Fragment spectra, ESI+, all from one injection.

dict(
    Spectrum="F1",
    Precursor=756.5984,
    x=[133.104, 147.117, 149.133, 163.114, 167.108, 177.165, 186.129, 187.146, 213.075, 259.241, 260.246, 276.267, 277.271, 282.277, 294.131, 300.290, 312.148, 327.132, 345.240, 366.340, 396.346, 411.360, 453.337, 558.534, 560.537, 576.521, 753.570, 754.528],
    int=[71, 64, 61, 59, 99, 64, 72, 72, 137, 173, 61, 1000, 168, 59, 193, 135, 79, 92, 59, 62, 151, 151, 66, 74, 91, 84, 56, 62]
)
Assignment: C43H82NO9+; most likely C43H81NO9 as [M+H]+. No structure assigned. Class: Sphingolipids. RT 9.3 min.
Fragment ions: 147.117 C11H15+; 149.133 C11H17+; 213.075 C10H13O5+; 259.241 C19H31+; 276.267 C19H34N+; 282.277 C18H36NO+; 300.290 C18H38NO2+; 396.346 C24H46NO3+; 411.360 C29H47O+; 560.537 C37H70NO2+; 576.521 C33H70NO6+

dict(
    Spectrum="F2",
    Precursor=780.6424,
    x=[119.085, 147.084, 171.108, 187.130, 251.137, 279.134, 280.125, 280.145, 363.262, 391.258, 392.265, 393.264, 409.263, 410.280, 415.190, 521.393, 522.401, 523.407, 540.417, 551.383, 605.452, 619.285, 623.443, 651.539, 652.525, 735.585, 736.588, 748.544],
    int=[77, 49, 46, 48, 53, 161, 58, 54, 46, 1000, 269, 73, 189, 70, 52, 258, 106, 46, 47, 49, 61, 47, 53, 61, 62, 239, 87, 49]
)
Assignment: Neutral losses: C2H7N to 735.585. Small ions: 119.085 C9H11+. RT 9.7 min.

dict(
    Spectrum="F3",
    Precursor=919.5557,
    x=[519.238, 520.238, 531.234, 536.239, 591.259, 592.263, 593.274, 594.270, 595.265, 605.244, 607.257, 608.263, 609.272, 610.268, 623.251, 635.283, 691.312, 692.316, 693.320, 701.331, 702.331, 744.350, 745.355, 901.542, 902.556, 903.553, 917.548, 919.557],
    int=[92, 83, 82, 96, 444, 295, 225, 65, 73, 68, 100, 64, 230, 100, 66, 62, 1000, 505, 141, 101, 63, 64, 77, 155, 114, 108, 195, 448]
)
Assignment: Best ion formula, uncertain: C55H75N4O8+. A better scan would help confirm this. RT 9.8 min.
Fragment ions: 536.239 C29H34N3O7+; 591.259 C35H35N4O5+; 592.263 C32H38N3O8+; 593.274 C35H37N4O5+; 607.257 C35H35N4O6+; 608.263 C37H38NO7+; 609.272 C35H37N4O6+; 623.251 C35H35N4O7+; 635.283 C37H39N4O6+; 691.312 C40H43N4O7+; 692.316 C40H44N4O7+•; 701.331 C44H47NO7+•; 901.542 C55H73N4O7+; 902.556 C55H74N4O7+•; 919.557 C55H75N4O8+ (precursor)

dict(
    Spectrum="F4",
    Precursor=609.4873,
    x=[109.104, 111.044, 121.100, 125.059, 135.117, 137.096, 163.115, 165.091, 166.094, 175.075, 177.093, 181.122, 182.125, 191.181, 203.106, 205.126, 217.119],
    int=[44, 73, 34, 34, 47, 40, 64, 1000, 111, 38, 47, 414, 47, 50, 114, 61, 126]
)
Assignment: Best ion formula, uncertain: C40H65O4+. RT 9.5 min.
Fragment ions: 111.044 C6H7O2+; 135.117 C10H15+; 137.096 C9H13O+; 165.091 C10H13O2+; 181.122 C11H17O2+; 203.106 C13H15O2+

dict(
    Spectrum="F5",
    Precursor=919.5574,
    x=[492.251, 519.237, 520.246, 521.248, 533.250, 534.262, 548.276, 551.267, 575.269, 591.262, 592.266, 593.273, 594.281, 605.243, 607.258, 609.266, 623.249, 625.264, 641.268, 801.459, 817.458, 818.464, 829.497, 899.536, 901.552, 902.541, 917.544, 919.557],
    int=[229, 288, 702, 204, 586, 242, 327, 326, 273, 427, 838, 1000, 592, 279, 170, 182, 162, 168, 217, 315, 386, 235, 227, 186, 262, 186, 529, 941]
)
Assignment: C55H75N4O8+; most likely C55H74N4O8 as [M+H]+. No structure assigned. A better scan would help confirm this. RT 9.5 min.
Fragment ions: 533.250 C32H37O7+; 534.262 C35H36NO4+; 548.276 C31H38N3O6+; 551.267 C33H35N4O4+; 591.262 C35H35N4O5+; 594.281 C32H40N3O8+; 605.243 C37H35NO7+•; 607.258 C37H37NO7+•; 623.249 C35H35N4O7+; 625.264 C35H37N4O7+; 817.458 C51H63NO8+•; 818.464 C51H64NO8+; 829.497 C52H67N3O6+•; 919.557 C55H75N4O8+ (precursor)

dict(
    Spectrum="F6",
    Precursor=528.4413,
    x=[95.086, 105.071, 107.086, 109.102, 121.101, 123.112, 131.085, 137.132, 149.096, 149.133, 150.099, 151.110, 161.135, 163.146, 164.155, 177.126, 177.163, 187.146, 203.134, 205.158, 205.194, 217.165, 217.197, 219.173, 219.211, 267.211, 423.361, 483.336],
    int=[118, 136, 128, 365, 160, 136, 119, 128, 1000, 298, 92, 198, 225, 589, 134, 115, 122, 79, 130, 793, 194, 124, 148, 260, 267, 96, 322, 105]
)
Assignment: C34H58NO3+; most likely C34H54O3 as [M+NH4]+. No structure assigned. RT 9.4 min.
Fragment ions: 95.086 C7H11+; 107.086 C8H11+; 109.102 C8H13+; 131.085 C10H11+; 137.132 C10H17+; 149.096 C10H13O+; 149.133 C11H17+; 177.126 C12H17O+; 177.163 C13H21+; 205.158 C14H21O+; 205.194 C15H25+; 219.173 C15H23O+; 219.211 C16H27+; 267.211 C20H27+; 423.361 C30H47O+

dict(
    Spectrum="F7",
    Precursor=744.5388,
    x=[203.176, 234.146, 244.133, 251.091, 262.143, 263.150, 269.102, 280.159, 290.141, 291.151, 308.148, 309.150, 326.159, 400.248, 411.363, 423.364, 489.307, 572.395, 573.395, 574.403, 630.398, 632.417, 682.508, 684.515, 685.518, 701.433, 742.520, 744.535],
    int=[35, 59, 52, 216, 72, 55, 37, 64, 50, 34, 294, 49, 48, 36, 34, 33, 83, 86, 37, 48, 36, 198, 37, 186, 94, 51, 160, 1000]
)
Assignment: Not annotated. RT 9.4 min.

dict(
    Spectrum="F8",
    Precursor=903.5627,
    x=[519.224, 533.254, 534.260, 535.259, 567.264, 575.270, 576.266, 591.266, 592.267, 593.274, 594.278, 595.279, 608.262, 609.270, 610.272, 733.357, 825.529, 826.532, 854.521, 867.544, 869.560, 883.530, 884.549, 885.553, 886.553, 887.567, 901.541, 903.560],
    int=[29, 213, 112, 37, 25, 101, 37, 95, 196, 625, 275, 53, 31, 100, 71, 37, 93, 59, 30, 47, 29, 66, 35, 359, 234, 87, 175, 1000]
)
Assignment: C55H75N4O7+; most likely C55H74N4O7 as [M+H]+. No structure assigned. Class: Tetrapyrroles and derivatives. RT 9.5 min.
Fragment ions: 519.224 C28H31N4O6+; 534.260 C30H36N3O6+; 592.267 C37H38NO6+; 593.274 C35H37N4O5+; 608.262 C37H38NO7+; 609.270 C35H37N4O6+; 733.357 C43H49N4O7+; 825.529 C53H69N4O4+; 826.532 C50H72N3O7+; 867.544 C55H71N4O5+; 885.553 C55H73N4O6+; 903.560 C55H75N4O7+ (precursor)

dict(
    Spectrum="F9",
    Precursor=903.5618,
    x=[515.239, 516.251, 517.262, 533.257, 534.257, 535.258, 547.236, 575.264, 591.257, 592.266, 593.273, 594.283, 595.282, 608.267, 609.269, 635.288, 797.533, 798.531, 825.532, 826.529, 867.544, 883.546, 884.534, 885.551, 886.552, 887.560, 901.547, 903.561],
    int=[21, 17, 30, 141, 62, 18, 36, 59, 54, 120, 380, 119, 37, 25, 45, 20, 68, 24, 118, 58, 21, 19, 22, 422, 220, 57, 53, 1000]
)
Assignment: C55H75N4O7+; most likely C55H74N4O7 as [M+H]+. No structure assigned. Class: Tetrapyrroles and derivatives. RT 9.5 min.
Fragment ions: 517.262 C33H33N4O2+; 533.257 C33H33N4O3+; 534.257 C30H36N3O6+; 547.236 C33H31N4O4+; 575.264 C35H35N4O4+; 591.257 C35H35N4O5+; 592.266 C37H38NO6+; 593.273 C35H37N4O5+; 594.283 C37H40NO6+; 595.282 C36H39N2O6+; 609.269 C35H37N4O6+; 635.288 C37H39N4O6+; 798.531 C50H72NO7+; 825.532 C53H69N4O4+; 826.529 C54H70N2O5+•; 867.544 C55H71N4O5+; 885.551 C55H73N4O6+; 903.561 C55H75N4O7+ (precursor)

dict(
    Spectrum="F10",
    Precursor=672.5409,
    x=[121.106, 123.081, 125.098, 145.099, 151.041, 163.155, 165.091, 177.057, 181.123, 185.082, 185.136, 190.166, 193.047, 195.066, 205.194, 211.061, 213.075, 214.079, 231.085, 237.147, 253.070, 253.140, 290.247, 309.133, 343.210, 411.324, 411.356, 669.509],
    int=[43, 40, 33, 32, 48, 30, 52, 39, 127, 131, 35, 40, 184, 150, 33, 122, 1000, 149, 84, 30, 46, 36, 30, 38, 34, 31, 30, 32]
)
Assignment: Best ion formula, uncertain: C38H74NO8+. RT 9.3 min.
Fragment ions: 165.091 C10H13O2+; 181.123 C11H17O2+; 213.075 C10H13O5+; 231.085 C10H15O6+; 253.070 C12H13O6+

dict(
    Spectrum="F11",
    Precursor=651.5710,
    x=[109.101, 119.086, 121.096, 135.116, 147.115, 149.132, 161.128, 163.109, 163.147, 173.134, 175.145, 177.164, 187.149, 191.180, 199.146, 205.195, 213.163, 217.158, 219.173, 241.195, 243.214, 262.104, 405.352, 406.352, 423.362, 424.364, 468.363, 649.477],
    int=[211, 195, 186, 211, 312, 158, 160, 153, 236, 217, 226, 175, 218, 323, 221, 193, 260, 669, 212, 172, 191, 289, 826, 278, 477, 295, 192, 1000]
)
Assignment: Best ion formula, uncertain: C44H75O3+. A better scan would help confirm this. RT 9.5 min.

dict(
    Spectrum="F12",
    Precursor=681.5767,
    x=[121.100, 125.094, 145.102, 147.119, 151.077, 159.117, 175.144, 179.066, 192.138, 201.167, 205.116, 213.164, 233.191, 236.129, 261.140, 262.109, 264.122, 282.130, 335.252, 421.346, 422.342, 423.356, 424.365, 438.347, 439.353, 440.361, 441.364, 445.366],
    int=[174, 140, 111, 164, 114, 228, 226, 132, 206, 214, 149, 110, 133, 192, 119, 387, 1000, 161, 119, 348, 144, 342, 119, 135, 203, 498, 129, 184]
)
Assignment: Small ions: 159.117 C12H15+, 145.102 C11H13+. RT 9.5 min.

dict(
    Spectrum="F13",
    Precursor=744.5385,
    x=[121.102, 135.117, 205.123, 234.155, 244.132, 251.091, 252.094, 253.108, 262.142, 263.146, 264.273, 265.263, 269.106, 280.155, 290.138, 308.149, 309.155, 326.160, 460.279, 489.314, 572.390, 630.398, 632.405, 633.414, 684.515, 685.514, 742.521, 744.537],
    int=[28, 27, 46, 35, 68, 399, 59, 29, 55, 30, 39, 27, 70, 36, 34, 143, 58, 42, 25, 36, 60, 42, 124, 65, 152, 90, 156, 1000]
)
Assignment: Neutral losses: C2H4O2 to 684.515. Small ions: 135.117 C10H15+. RT 9.4 min.

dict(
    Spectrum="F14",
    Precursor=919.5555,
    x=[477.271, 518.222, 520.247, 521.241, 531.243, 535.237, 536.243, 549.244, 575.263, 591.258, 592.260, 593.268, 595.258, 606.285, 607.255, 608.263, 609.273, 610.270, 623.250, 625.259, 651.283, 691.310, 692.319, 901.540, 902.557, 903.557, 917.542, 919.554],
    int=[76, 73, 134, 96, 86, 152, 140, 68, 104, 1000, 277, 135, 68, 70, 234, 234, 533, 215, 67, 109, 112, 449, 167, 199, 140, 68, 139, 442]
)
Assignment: Best ion formula, uncertain: C55H75N4O8+. RT 9.8 min.
Fragment ions: 477.271 C24H37N4O6+; 520.247 C34H34NO4+; 531.243 C26H35N4O8+; 535.237 C34H33NO5+•; 536.243 C34H34NO5+; 591.258 C35H35N4O5+; 606.285 C38H40NO6+; 607.255 C35H35N4O6+; 608.263 C37H38NO7+; 609.273 C35H37N4O6+; 610.270 C36H38N2O7+•; 623.250 C35H35N4O7+; 651.283 C37H39N4O7+; 691.310 C40H43N4O7+; 692.319 C42H46NO8+; 902.557 C55H74N4O7+•; 919.554 C55H75N4O8+ (precursor)

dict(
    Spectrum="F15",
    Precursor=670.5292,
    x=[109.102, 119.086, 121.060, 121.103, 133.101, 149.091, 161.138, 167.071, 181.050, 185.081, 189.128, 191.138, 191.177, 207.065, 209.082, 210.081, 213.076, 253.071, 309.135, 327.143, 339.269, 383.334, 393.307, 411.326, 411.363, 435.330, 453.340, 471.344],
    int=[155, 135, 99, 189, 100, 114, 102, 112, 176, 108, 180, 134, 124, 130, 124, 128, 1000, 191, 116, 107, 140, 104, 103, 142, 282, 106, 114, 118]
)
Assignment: Small ions: 149.091 C5H13N2O3+, 119.086 C9H11+, 109.102 C8H13+. RT 9.3 min.

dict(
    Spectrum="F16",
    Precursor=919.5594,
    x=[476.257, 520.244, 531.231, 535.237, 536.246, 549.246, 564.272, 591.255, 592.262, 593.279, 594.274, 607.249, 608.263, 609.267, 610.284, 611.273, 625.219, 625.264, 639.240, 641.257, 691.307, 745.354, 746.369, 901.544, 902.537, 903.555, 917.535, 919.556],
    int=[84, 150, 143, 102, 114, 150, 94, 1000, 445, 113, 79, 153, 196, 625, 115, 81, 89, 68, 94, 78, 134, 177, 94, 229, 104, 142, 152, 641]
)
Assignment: Best ion formula, uncertain: C55H75N4O8+. A better scan would help confirm this. RT 9.8 min.

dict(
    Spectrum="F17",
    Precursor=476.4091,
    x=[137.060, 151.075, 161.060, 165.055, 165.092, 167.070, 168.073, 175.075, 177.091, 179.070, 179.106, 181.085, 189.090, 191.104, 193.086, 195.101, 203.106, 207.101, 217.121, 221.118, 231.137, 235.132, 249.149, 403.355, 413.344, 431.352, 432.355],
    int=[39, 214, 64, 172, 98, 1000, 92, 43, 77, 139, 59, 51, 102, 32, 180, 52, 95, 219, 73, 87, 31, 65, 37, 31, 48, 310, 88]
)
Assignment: Best ion formula, uncertain: C30H54NO3+. A better scan would help confirm this. RT 9.2 min.
Fragment ions: 151.075 C9H11O2+; 161.060 C10H9O2+; 165.055 C9H9O3+; 167.070 C9H11O3+; 175.075 C11H11O2+; 177.091 C11H13O2+; 179.070 C10H11O3+; 179.106 C11H15O2+; 181.085 C10H13O3+; 189.090 C12H13O2+; 193.086 C11H13O3+; 195.101 C11H15O3+; 203.106 C13H15O2+; 207.101 C12H15O3+; 217.121 C14H17O2+; 221.118 C13H17O3+; 235.132 C14H19O3+; 431.352 C28H47O3+

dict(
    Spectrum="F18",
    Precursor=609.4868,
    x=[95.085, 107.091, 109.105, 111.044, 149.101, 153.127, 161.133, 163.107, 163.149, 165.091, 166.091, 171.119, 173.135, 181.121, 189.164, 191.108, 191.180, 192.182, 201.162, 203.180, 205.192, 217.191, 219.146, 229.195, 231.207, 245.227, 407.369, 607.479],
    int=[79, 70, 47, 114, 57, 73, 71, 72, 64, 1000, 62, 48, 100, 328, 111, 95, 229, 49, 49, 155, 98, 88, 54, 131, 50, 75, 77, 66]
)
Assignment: Best ion formula, uncertain: C40H65O4+. RT 9.6 min.
Fragment ions: 95.085 C7H11+; 111.044 C6H7O2+; 153.127 C10H17O+; 161.133 C12H17+; 165.091 C10H13O2+; 181.121 C11H17O2+; 189.164 C14H21+; 191.180 C14H23+; 203.180 C15H23+; 229.195 C17H25+; 245.227 C18H29+; 407.369 C30H47+

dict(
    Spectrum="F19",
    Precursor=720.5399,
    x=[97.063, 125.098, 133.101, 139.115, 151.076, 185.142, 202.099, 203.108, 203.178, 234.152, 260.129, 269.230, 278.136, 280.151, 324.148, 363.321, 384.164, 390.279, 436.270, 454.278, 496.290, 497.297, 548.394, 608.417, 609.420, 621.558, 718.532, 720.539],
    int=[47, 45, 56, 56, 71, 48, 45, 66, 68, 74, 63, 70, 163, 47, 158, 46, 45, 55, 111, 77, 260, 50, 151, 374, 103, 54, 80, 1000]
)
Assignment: Small ions: 151.076 C9H11O2+. RT 9.8 min.

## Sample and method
Species: Atta texana
Instrument: maXis
Setting: fungus garden layer D
Material: fungus garden
Method: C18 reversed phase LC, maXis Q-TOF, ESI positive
Extract: dichloromethane-methanol (2:1)
Data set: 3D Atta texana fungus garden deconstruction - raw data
Keywords: Atta texana, Fungus-growing Atta texana
